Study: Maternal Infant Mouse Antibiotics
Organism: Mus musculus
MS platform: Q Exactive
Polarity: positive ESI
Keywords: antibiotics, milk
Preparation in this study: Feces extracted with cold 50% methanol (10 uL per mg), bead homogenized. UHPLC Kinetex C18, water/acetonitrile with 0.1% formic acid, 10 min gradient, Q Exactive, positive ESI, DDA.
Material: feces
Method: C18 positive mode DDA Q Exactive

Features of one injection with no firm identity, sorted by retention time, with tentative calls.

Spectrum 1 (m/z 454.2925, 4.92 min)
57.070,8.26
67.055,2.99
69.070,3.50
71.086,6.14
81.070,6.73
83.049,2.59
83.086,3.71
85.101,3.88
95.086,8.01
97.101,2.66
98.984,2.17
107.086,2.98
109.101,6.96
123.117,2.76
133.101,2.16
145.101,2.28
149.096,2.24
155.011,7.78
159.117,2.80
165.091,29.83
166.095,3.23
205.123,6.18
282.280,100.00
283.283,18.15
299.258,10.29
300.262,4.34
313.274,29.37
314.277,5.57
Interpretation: A weak lead: LPE 16:0, C21H44NO7P, [M+H]+.
Peaks:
313.274 C19H37O3+
299.258 C18H35O3+
282.280 C18H36NO+
205.123 C13H17O2+
165.091 C10H13O2+
155.011 C3H8O5P+
109.101 C8H13+
95.086 C7H11+
81.070 C6H9+
71.086 C5H11+
57.070 C4H9+

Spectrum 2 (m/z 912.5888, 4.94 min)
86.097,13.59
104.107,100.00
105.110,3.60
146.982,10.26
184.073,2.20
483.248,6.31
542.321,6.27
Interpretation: Fragments with one fitting formula: 104.107 C5H14NO+, 86.097 C5H12N+. Often a marker: 104.107 (choline); isomers are possible. No confident formula. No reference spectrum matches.

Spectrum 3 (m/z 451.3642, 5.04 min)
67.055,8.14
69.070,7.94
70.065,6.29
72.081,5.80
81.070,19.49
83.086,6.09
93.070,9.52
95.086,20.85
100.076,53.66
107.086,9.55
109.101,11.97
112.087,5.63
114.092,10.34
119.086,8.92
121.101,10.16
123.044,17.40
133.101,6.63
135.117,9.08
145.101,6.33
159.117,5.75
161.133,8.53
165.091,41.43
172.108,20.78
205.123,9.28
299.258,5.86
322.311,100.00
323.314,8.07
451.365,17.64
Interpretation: Fragments with one fitting formula: 172.108 C7H14N3O2+, 165.091 C10H13O2+, 161.133 C12H17+, 159.117 C12H15+, 145.101 C11H13+, 135.117 C10H15+, 133.101 C10H13+, 123.044 C7H7O2+, 119.086 C9H11+, 114.092 C6H12NO+, 112.087 C5H10N3+, 109.101 C8H13+, 107.086 C8H11+, 100.076 C5H10NO+, 95.086 C7H11+, 93.070 C7H9+, 83.086 C6H11+, 81.070 C6H9+, 72.081 C4H10N+, 70.065 C4H8N+, 69.070 C5H9+, 67.055 C5H7+. Ranked ion formulas (unconfirmed): C25H47N4O3+, score 0.27. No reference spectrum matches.

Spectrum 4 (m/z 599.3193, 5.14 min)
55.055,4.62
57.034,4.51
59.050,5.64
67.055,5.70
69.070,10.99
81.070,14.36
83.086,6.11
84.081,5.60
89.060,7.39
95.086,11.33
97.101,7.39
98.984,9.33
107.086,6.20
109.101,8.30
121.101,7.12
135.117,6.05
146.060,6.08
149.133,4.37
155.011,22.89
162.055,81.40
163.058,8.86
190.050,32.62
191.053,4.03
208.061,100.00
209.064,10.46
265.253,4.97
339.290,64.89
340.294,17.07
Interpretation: Ion formula C27H52O12P+; adduct and structure open. A better scan would help confirm this. Much of the strong signal is not assigned to this ion.

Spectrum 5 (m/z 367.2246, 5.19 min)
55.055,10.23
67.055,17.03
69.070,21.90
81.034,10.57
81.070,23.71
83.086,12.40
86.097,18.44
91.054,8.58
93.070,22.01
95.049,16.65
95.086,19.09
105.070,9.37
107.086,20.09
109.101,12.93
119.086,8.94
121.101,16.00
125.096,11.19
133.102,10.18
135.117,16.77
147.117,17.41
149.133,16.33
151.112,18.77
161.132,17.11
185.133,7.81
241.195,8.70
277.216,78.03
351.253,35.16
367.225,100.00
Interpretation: Fragments with one fitting formula: 161.132 C12H17+, 151.112 C10H15O+, 149.133 C11H17+, 147.117 C11H15+, 135.117 C10H15+, 133.102 C10H13+, 125.096 C8H13O+, 119.086 C9H11+, 109.101 C8H13+, 107.086 C8H11+, 105.070 C8H9+, 95.086 C7H11+, 95.049 C6H7O+, 93.070 C7H9+, 91.054 C7H7+, 86.097 C5H12N+, 83.086 C6H11+, 81.070 C6H9+, 81.034 C5H5O+, 69.070 C5H9+, 67.055 C5H7+. Often a marker: 86.097 (leucine or isoleucine immonium); isomers are possible. No confident formula. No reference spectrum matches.

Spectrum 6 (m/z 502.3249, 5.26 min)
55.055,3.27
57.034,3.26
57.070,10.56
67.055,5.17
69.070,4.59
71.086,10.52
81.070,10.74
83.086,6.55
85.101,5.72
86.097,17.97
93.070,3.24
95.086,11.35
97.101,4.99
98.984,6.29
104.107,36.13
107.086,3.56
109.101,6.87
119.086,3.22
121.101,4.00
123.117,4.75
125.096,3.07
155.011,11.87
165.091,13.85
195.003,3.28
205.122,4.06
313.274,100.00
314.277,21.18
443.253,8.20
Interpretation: Fragments with one fitting formula: 165.091 C10H13O2+, 109.101 C8H13+, 104.107 C5H14NO+, 95.086 C7H11+, 86.097 C5H12N+, 85.101 C6H13+, 83.086 C6H11+, 81.070 C6H9+, 71.086 C5H11+, 67.055 C5H7+, 57.070 C4H9+. Often a marker: 104.107 (choline), 86.097 (leucine or isoleucine immonium); isomers are possible. No confident formula. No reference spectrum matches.

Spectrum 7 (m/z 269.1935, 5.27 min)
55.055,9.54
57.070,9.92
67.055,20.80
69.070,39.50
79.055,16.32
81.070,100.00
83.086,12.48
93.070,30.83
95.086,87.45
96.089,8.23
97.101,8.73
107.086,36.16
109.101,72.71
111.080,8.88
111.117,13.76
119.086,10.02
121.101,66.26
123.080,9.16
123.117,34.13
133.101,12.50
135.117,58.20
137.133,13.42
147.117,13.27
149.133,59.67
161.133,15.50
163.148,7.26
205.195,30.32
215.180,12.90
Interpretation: Best ion formula, uncertain: C16H27O3+. What was isolated is the M+2 isotope of that ion.

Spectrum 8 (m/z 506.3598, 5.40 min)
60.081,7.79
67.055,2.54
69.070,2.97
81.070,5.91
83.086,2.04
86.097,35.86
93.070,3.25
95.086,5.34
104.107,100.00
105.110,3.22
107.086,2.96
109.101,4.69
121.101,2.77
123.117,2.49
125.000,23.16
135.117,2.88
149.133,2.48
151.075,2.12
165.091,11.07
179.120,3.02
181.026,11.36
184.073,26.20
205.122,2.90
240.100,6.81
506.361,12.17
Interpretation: Likely formula C26H52NO6P ([M+H]+, ion C26H53NO6P+). Class: Glycerophospholipids.
Peaks:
506.361 precursor
240.100 C8H19NO5P+
184.073 C5H15NO4P+
181.026 C5H10O5P+
165.091 C10H13O2+
125.000 C2H6O4P+
109.101 C8H13+
104.107 C5H14NO+
95.086 C7H11+
86.097 C5H12N+
81.070 C6H9+
60.081 C3H10N+

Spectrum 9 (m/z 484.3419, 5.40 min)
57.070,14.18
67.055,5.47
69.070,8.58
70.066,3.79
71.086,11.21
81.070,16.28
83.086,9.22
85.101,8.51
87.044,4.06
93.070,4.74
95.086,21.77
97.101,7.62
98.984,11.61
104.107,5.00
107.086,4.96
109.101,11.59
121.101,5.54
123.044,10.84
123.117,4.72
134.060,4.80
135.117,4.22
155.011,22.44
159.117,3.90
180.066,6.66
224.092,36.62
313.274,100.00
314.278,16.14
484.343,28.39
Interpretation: Fragments with one fitting formula: 123.044 C7H7O2+, 109.101 C8H13+, 97.101 C7H13+, 95.086 C7H11+, 85.101 C6H13+, 83.086 C6H11+, 81.070 C6H9+, 71.086 C5H11+, 69.070 C5H9+, 67.055 C5H7+, 57.070 C4H9+. Ranked ion formulas (unconfirmed): C30H46NO4+, score 0.37. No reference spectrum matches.

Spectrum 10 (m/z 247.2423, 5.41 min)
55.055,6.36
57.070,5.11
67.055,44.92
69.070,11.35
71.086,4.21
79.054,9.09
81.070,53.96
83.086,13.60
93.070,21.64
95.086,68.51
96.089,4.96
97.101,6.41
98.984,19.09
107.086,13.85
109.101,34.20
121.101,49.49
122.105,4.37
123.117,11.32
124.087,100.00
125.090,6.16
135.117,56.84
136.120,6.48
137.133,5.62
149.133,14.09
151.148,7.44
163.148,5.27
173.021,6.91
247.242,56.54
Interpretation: Ion formula C18H31+; adduct and structure open.
Peaks:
247.242 precursor
163.148 C12H19+ (C6H12 lost)
151.148 C11H19+ (C7H12 lost)
149.133 C11H17+ (C7H14 lost)
137.133 C10H17+
135.117 C10H15+
123.117 C9H15+
109.101 C8H13+
107.086 C8H11+
97.101 C7H13+
95.086 C7H11+
93.070 C7H9+
83.086 C6H11+
81.070 C6H9+
79.054 C6H7+
71.086 C5H11+
69.070 C5H9+
67.055 C5H7+
57.070 C4H9+
55.055 C4H7+

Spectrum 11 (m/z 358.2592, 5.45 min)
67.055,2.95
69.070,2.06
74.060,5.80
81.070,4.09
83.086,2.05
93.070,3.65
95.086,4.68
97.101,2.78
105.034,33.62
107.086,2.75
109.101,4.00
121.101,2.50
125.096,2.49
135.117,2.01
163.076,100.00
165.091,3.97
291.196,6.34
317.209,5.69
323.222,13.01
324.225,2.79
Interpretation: Likely formula C19H32O5 ([M+NH4]+, ion C19H36NO5+).
Peaks:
323.222 C19H31O4+ (H2O + NH3 lost)
291.196 C18H27O3+ (CH9NO2 lost)
163.076 C10H11O2+
105.034 C7H5O+
95.086 C7H11+
81.070 C6H9+

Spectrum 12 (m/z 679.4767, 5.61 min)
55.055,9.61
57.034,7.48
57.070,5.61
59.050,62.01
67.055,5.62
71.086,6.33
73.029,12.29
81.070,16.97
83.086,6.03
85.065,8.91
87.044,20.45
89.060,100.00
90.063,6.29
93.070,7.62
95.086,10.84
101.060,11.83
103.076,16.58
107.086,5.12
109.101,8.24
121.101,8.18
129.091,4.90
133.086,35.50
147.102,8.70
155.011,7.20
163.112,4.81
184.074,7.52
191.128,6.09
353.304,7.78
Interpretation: Fragments with one fitting formula: 147.102 C7H15O3+, 133.086 C6H13O3+, 109.101 C8H13+, 107.086 C8H11+, 103.076 C5H11O2+, 101.060 C5H9O2+, 95.086 C7H11+, 93.070 C7H9+, 89.060 C4H9O2+, 87.044 C4H7O2+, 85.065 C5H9O+, 83.086 C6H11+, 81.070 C6H9+, 73.029 C3H5O2+, 71.086 C5H11+, 67.055 C5H7+, 59.050 C3H7O+, 57.070 C4H9+, 57.034 C3H5O+. Often a marker: 133.086 (polyethylene glycol unit), 89.060 (polyethylene glycol unit); isomers are possible. Ranked ion formulas (unconfirmed): C37H68NaO9+, score 0.22. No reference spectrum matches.

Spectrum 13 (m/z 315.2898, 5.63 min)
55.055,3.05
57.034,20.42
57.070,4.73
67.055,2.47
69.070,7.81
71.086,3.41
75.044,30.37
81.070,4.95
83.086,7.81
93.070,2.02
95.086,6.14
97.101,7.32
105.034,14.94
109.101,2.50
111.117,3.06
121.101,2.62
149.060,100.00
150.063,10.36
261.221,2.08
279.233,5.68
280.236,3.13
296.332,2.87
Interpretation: Likely formula C19H38O3 ([M+H]+, ion C19H39O3+).

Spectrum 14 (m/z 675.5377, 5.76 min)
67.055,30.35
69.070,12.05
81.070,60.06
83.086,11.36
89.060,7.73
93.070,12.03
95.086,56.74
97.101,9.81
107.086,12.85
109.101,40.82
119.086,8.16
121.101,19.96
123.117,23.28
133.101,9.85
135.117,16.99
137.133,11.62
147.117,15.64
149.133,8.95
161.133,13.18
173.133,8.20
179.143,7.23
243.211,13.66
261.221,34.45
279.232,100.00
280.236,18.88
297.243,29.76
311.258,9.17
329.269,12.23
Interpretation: Fragments with one fitting formula: 173.133 C13H17+, 161.133 C12H17+, 149.133 C11H17+, 147.117 C11H15+, 137.133 C10H17+, 135.117 C10H15+, 133.101 C10H13+, 123.117 C9H15+, 119.086 C9H11+, 109.101 C8H13+, 107.086 C8H11+, 97.101 C7H13+, 95.086 C7H11+, 93.070 C7H9+, 89.060 C4H9O2+, 83.086 C6H11+, 81.070 C6H9+, 69.070 C5H9+, 67.055 C5H7+. No confident formula. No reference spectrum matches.

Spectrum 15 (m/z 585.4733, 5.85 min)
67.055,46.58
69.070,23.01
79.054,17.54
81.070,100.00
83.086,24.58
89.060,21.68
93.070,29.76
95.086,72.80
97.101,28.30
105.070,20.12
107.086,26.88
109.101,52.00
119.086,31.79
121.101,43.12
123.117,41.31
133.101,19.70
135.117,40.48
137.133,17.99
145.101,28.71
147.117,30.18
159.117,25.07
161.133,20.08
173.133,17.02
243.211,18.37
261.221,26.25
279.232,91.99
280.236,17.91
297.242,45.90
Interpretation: Best ion formula, uncertain: C34H65O7+.
Peaks:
297.242 C18H33O3+
279.232 C18H31O2+
261.221 C18H29O+
243.211 C18H27+
173.133 C13H17+
161.133 C12H17+
159.117 C12H15+
147.117 C11H15+
145.101 C11H13+
137.133 C10H17+
135.117 C10H15+
133.101 C10H13+
123.117 C9H15+
119.086 C9H11+
109.101 C8H13+
107.086 C8H11+
105.070 C8H9+
97.101 C7H13+
95.086 C7H11+
93.070 C7H9+
83.086 C6H11+
81.070 C6H9+
79.054 C6H7+
69.070 C5H9+
67.055 C5H7+

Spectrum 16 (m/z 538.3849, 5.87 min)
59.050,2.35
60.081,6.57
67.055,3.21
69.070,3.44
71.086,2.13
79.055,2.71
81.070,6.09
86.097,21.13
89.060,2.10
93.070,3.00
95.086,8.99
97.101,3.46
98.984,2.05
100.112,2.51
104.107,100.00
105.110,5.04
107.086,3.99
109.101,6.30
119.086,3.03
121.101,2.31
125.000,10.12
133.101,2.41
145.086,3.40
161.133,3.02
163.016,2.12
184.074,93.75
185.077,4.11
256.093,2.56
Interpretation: Probably LPC 19:0, C27H56NO7P, as [M+H]+.
Peaks:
184.074 C5H15NO4P+
125.000 C2H6O4P+
109.101 C8H13+
104.107 C5H14NO+
95.086 C7H11+
86.097 C5H12N+
81.070 C6H9+
60.081 C3H10N+

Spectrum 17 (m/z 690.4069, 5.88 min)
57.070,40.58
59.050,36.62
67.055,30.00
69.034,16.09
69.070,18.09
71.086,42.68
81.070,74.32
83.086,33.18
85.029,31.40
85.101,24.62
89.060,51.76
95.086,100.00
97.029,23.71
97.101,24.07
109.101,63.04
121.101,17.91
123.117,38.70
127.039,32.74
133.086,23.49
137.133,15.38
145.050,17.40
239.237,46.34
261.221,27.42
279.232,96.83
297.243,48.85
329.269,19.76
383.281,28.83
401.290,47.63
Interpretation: Best ion formula, uncertain: C34H60NO13+.
Peaks:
401.290 C22H41O6+
383.281 C22H39O5+
329.269 C19H37O4+
297.243 C18H33O3+
279.232 C18H31O2+
261.221 C18H29O+
239.237 C16H31O+
145.050 C6H9O4+
137.133 C10H17+
133.086 C6H13O3+
127.039 C6H7O3+
123.117 C9H15+
109.101 C8H13+
97.101 C7H13+
97.029 C5H5O2+
95.086 C7H11+
89.060 C4H9O2+
85.101 C6H13+
85.029 C4H5O2+
83.086 C6H11+
81.070 C6H9+
71.086 C5H11+
69.070 C5H9+
69.034 C4H5O+
67.055 C5H7+
59.050 C3H7O+
57.070 C4H9+

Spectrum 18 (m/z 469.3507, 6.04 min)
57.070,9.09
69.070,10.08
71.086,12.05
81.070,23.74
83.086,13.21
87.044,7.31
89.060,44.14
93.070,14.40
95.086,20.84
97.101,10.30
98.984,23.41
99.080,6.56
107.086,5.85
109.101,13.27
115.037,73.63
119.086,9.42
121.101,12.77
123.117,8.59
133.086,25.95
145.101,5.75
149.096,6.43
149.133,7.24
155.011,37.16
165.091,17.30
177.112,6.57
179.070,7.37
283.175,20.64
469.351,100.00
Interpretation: Fragments with one fitting formula: 165.091 C10H13O2+, 149.133 C11H17+, 145.101 C11H13+, 133.086 C6H13O3+, 123.117 C9H15+, 119.086 C9H11+, 109.101 C8H13+, 107.086 C8H11+, 99.080 C6H11O+, 97.101 C7H13+, 95.086 C7H11+, 93.070 C7H9+, 89.060 C4H9O2+, 87.044 C4H7O2+, 83.086 C6H11+, 81.070 C6H9+, 71.086 C5H11+, 69.070 C5H9+, 57.070 C4H9+. Often a marker: 133.086 (polyethylene glycol unit), 89.060 (polyethylene glycol unit); isomers are possible. Ranked ion formulas (unconfirmed): C25H50NaO6+, score 0.10. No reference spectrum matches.

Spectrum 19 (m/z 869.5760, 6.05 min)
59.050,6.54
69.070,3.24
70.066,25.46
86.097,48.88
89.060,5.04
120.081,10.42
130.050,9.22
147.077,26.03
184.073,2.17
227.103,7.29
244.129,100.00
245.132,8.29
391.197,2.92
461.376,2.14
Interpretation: Best ion formula, uncertain: C47H77N6O9+.
Peaks:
244.129 C10H18N3O4+
227.103 C10H15N2O4+
147.077 C5H11N2O3+
130.050 C5H8NO3+
120.081 C8H10N+
86.097 C5H12N+
70.066 C4H8N+
59.050 C3H7O+
